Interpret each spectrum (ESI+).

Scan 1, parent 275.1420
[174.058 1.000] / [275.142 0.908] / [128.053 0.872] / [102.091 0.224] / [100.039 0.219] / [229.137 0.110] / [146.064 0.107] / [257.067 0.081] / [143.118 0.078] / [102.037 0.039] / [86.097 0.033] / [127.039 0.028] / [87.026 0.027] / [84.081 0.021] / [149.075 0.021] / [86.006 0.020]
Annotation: Ion formula probably C12H23N2O3S+. Confidence 0.61. It comes off at 8.7 min.
Fragment ions: 275.142 = C12H23N2O3S+ precursor; 229.137 = C11H21N2OS+; 174.058 = C7H12NO2S+; 146.064 = C6H12NOS+; 143.118 = C7H15N2O+; 128.053 = C6H10NS+; 102.091 = C5H12NO+; 100.039 = C4H6NO2+

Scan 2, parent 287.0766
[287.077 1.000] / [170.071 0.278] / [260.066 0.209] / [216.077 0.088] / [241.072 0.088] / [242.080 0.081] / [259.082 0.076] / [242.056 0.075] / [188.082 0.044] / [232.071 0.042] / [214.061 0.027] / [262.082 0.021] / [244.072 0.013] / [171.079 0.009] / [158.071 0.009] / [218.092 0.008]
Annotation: Ion formula probably C13H11N4O4+. Likely class: Pteridines and derivatives. Confidence 0.59. It comes off at 8.8 min.
Fragment ions: 287.077 = C13H11N4O4+ precursor; 260.066 = C12H10N3O4+; 259.082 = C12H11N4O3+; 244.072 = C12H10N3O3+; 242.080 = C12H10N4O2+•; 242.056 = C12H8N3O3+; 241.072 = C12H9N4O2+; 232.071 = C11H10N3O3+; 216.077 = C11H10N3O2+; 214.061 = C11H8N3O2+; 188.082 = C10H10N3O+; 170.071 = C10H8N3+

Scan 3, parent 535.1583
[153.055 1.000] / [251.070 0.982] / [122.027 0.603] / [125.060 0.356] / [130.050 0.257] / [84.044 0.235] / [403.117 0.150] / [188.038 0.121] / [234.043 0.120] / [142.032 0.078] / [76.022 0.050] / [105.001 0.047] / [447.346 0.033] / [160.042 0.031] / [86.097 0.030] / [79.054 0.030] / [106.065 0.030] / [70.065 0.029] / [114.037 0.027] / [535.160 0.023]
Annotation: Precursor loses C5H8O4 to 403.117. Fragments with one fitting formula: 153.055 C8H9O3+, 130.050 C5H8NO3+, 125.060 C7H9O2+, 84.044 C4H6NO+. Formula: undetermined. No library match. It comes off at 8.8 min.

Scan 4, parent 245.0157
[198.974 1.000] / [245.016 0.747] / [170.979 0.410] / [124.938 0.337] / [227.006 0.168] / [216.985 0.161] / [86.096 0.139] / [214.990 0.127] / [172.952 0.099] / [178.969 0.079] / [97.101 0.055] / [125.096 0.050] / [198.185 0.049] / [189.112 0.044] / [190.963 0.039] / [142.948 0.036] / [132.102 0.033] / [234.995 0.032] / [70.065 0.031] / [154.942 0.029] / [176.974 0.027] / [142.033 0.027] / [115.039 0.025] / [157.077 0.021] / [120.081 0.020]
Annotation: Likely inorganic or metal-containing ion. Confidence 0.80. It comes off at 8.8 min.

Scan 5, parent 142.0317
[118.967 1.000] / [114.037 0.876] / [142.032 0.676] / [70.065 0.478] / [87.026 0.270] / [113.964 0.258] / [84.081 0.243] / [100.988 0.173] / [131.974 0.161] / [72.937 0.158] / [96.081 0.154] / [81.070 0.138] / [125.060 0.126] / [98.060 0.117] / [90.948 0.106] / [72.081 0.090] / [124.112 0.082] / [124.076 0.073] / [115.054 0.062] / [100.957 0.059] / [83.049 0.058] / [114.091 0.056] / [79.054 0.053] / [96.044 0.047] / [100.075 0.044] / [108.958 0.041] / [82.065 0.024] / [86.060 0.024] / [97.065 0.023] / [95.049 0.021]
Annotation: Ion formula probably C6H8NOS+. It comes off at 8.8 min.

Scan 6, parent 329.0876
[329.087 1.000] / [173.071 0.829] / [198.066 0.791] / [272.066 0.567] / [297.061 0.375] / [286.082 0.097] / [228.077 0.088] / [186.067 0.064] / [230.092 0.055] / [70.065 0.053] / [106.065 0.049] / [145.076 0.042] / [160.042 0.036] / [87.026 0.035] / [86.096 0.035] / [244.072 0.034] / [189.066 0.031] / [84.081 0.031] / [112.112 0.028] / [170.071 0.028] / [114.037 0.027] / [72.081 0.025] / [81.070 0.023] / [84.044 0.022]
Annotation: Precursor loses CH4O to 297.061, HNCO to 286.082. Fragments with one fitting formula: 145.076 C9H9N2+, 106.065 C7H8N+, 70.065 C4H8N+. Tentative formulas, best first: C15H13N4O5+ (score 0.45, explains 89%). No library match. It comes off at 8.6 min.

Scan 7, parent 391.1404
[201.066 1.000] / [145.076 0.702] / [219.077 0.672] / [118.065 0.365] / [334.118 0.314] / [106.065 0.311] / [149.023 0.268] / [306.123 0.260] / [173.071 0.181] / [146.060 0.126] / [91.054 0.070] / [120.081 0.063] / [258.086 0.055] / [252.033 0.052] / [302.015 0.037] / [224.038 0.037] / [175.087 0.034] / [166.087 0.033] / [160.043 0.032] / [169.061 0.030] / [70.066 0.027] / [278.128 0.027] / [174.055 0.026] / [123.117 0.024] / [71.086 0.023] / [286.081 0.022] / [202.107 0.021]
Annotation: Ion formula probably C21H19N4O4+. Confidence 0.88. It comes off at 8.8 min.
Fragment ions: 334.118 = C19H16N3O3+; 306.123 = C18H16N3O2+; 258.086 = C13H12N3O3+; 219.077 = C11H11N2O3+; 201.066 = C11H9N2O2+; 173.071 = C10H9N2O+; 149.023 = C8H5O3+; 146.060 = C9H8NO+; 145.076 = C9H9N2+; 120.081 = C8H10N+; 118.065 = C8H8N+; 106.065 = C7H8N+; 91.054 = C7H7+

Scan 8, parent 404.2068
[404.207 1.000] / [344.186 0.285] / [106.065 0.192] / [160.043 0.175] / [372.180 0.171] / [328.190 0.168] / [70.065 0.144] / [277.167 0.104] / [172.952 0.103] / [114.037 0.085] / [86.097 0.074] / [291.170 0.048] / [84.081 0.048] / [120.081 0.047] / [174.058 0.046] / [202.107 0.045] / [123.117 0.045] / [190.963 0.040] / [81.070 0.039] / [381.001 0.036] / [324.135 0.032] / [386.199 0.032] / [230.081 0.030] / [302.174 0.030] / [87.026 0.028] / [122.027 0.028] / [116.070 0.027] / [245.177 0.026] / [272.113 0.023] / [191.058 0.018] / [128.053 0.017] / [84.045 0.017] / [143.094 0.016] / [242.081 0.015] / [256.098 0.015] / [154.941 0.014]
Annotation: Ion formula probably C22H30NO6+. Confidence 0.82. It comes off at 8.7 min.
Fragment ions: 404.207 = C22H30NO6+ precursor; 372.180 = C21H26NO5+; 344.186 = C20H26NO4+; 328.190 = C20H26NO3+; 324.135 = C20H20O4+•; 277.167 = C16H23NO3+•; 272.113 = C12H18NO6+; 256.098 = C15H14NO3+; 242.081 = C14H12NO3+; 230.081 = C13H12NO3+; 202.107 = C9H16NO4+; 123.117 = C9H15+; 120.081 = C8H10N+; 116.070 = C5H10NO2+; 106.065 = C7H8N+; 86.097 = C5H12N+; 84.081 = C5H10N+; 84.045 = C4H6NO+; 81.070 = C6H9+; 70.065 = C4H8N+

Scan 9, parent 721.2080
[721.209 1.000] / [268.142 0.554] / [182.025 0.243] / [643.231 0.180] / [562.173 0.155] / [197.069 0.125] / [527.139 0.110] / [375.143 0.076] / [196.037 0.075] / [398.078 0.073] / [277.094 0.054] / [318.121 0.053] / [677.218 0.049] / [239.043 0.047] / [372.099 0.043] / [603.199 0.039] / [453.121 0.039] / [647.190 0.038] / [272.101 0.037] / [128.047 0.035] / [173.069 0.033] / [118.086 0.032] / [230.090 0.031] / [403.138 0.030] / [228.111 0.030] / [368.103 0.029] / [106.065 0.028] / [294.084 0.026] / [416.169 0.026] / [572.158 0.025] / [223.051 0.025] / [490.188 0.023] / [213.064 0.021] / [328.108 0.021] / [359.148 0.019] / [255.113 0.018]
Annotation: Likely CC1(C)SC(C(NC(=O)C(N)c2ccccc2)C(=O)NC(C(=O)NC2C(=O)N3C2SC(C)(C)C3C(=O)O)c2ccccc2)NC1C(=O)O or a close isomer (C32H38N6O8S2, [M+Na]+). Likely class: Peptidomimetics. Confidence 0.76. It comes off at 8.8 min.
Chance of each structure for C32H38N6O8S2 [M+Na]+: CC1(C)SC(C(NC(=O)C(N)c2ccccc2)C(=O)NC(C(=O)NC2C(=O)N3C2SC(C)(C)C3C(=O)O)c2ccccc2)NC1C(=O)O, p=76%; not listed, p=24%
Fragment ions: 721.209 = C32H38N6NaO8S2+ precursor; 677.218 = C31H38N6NaO6S2+; 647.190 = C29H32N6NaO8S+; 643.231 = C31H36N6NaO6S+; 603.199 = C28H32N6NaO6S+; 268.142 = C14H19N3NaO+; 230.090 = C10H13N3NaO2+; 228.111 = C11H15N3NaO+; 197.069 = C10H10N2NaO+; 196.037 = C10H7NNaO2+; 173.069 = C8H10N2NaO+; 128.047 = C7H7NNa+; 118.086 = C5H12NO2+; 106.065 = C7H8N+

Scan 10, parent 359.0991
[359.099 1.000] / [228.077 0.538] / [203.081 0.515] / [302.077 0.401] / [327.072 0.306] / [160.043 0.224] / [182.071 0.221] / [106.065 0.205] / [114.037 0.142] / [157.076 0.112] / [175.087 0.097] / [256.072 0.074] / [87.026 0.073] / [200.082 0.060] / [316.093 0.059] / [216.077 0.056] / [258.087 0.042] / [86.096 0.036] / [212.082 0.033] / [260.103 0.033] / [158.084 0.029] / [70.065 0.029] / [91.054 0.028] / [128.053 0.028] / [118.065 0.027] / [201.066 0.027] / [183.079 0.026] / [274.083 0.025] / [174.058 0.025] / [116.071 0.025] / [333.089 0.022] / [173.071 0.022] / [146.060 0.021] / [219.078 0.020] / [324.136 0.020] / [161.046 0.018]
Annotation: Precursor loses CH4O to 327.072, HNCO to 316.093. Fragments with one fitting formula: 157.076 C10H9N2+, 118.065 C8H8N+, 106.065 C7H8N+, 91.054 C7H7+, 86.096 C5H12N+, 70.065 C4H8N+. Tentative formulas, best first: C16H15N4O6+ (score 0.12, explains 85%). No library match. It comes off at 8.7 min.

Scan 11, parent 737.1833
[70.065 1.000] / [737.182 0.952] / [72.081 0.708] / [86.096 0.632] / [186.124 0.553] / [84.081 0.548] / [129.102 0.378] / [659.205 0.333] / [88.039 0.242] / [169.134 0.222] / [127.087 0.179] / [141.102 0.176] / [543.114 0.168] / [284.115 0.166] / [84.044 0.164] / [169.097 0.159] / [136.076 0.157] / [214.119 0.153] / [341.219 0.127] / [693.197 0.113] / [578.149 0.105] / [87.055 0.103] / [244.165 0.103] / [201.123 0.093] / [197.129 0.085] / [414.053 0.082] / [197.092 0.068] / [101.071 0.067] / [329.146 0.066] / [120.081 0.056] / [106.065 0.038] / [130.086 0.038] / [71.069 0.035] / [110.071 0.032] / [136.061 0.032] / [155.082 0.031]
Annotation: Ion formula probably C32H38KN6O8S2+. Another ion of the same compound would help confirm this. Confidence 0.63. It comes off at 8.8 min.
Fragment ions: 737.182 = C32H38KN6O8S2+ precursor; 659.205 = C31H36KN6O6S+; 244.165 = C11H22N3O3+; 214.119 = C9H16N3O3+; 197.129 = C10H17N2O2+; 186.124 = C8H16N3O2+; 169.134 = C9H17N2O+; 169.097 = C8H13N2O2+; 141.102 = C7H13N2O+; 136.076 = C8H10NO+; 129.102 = C6H13N2O+; 127.087 = C6H11N2O+; 120.081 = C8H10N+; 101.071 = C4H9N2O+; 88.039 = C3H6NO2+; 87.055 = C3H7N2O+; 86.096 = C5H12N+; 84.081 = C5H10N+; 84.044 = C4H6NO+; 72.081 = C4H10N+; 70.065 = C4H8N+

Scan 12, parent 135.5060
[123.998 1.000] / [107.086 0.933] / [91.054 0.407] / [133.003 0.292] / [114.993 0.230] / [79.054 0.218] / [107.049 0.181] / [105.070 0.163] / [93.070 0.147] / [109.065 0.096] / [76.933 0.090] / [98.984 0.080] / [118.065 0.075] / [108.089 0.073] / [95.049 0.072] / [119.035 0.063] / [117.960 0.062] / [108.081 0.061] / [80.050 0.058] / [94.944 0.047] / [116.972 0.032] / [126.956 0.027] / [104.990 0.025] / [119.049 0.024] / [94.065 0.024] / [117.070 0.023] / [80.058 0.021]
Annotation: Formula: undetermined. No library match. It comes off at 8.9 min.

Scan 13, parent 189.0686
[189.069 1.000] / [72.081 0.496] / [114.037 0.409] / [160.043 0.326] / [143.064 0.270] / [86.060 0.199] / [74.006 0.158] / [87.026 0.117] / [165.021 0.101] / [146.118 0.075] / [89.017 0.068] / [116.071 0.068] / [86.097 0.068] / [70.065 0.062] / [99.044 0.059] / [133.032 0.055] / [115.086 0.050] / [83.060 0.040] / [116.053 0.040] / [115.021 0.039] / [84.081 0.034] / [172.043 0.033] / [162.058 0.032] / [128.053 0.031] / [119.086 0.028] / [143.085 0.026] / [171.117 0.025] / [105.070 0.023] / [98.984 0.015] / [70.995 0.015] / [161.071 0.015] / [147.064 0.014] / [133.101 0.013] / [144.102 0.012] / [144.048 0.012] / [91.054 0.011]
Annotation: C7H13N2O2S+; most likely C7H12N2O2S as [M+H]+. No structure assigned. Likely class: Carboxylic acids and derivatives. Confidence 0.81. It comes off at 8.8 min.
Chance of each structure for C7H12N2O2S [M+H]+: CC1(C)SC(C=N)NC1C(=O)O (in silico), p=13%; not listed, p=87%
Fragment ions: 189.069 = C7H13N2O2S+ precursor; 172.043 = C7H10NO2S+; 162.058 = C6H12NO2S+; 160.043 = C6H10NO2S+; 143.064 = C6H11N2S+; 133.032 = C5H9O2S+; 128.053 = C6H10NS+; 116.071 = C5H10NO2+; 116.053 = C5H10NS+; 115.086 = C5H11N2O+; 115.021 = C5H7OS+; 114.037 = C5H8NS+; 99.044 = C5H7O2+; 89.017 = C2H5N2S+; 87.026 = C4H7S+; 86.097 = C5H12N+; 86.060 = C4H8NO+; 84.081 = C5H10N+; 83.060 = C4H7N2+; 74.006 = C2H4NS+; 72.081 = C4H10N+; 70.065 = C4H8N+

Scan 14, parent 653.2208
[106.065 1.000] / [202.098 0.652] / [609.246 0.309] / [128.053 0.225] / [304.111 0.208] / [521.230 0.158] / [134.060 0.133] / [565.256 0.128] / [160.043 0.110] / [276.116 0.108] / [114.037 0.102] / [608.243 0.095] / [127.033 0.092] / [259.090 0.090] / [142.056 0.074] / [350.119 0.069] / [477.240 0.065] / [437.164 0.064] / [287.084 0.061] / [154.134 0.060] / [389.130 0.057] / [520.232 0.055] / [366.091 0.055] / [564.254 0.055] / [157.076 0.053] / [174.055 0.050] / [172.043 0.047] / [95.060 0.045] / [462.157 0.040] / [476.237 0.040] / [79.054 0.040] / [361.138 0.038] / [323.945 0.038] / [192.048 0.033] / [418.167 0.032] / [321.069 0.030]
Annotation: Fragments with one fitting formula: 157.076 C10H9N2+, 154.134 C8H16N3+, 106.065 C7H8N+. Formula: undetermined. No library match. It comes off at 8.8 min.

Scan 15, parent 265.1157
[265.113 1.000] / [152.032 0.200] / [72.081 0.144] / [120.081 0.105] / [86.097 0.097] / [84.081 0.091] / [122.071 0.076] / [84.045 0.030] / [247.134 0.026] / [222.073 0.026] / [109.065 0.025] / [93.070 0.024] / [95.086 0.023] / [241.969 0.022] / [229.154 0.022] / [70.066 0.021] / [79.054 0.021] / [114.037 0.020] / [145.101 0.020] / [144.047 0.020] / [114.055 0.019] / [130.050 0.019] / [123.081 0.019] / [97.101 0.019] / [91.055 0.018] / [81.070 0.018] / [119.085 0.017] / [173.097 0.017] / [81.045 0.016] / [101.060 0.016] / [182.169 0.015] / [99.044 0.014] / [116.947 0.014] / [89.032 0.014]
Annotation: Fragments with one fitting formula: 130.050 C5H8NO3+, 122.071 C6H8N3+, 120.081 C8H10N+, 114.055 C5H8NO2+, 109.065 C7H9O+, 101.060 C5H9O2+, 97.101 C7H13+, 95.086 C7H11+, 93.070 C7H9+, 91.055 C7H7+, 86.097 C5H12N+, 84.081 C5H10N+, 84.045 C4H6NO+, 81.070 C6H9+, 81.045 C4H5N2+, 79.054 C6H7+, 72.081 C4H10N+, 70.066 C4H8N+. Formula: undetermined. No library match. It comes off at 8.7 min.

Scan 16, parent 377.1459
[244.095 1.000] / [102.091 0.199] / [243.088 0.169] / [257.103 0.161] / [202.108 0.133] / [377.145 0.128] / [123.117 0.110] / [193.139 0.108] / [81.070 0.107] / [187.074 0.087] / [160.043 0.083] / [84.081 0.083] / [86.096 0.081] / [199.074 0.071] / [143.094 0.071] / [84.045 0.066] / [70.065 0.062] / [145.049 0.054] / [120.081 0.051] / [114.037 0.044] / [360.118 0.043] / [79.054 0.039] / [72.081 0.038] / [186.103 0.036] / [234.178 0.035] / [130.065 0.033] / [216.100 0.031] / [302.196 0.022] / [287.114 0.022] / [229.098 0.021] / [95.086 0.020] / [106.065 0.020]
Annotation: Tentatively Riboflavin, Cc1cc2nc3c(=O)[nH]c(=O)nc-3n(CC(O)C(O)C(O)CO)c2cc1C (C17H20N4O6, [M+H]+). Likely class: Pteridines and derivatives. Confidence 0.56. It comes off at 8.7 min.
Chance of each structure for C17H20N4O6 [M+H]+: Riboflavin, Cc1cc2nc3c(=O)[nH]c(=O)nc-3n(CC(O)C(O)C(O)CO)c2cc1C, p=56%; not listed, p=44%
Fragment ions: 377.145 = C17H21N4O6+ precursor; 360.118 = C17H18N3O6+; 244.095 = C12H12N4O2+•; 243.088 = C12H11N4O2+; 202.108 = C9H16NO4+; 145.049 = C6H9O4+; 123.117 = C9H15+; 120.081 = C8H10N+; 102.091 = C5H12NO+; 86.096 = C5H12N+; 84.081 = C5H10N+; 84.045 = C4H6NO+; 81.070 = C6H9+; 70.065 = C4H8N+

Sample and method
Source: Penicillium
MS platform: Q Exactive
Preparation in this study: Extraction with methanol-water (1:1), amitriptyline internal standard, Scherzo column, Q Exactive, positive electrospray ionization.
Material: fungal Mycelia
Time: 1 month
Method: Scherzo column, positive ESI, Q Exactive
Extract: methanol-water (1:1)
Project: Tomato Endophyte Positive Mode
Tags: Tomato, Endophyte
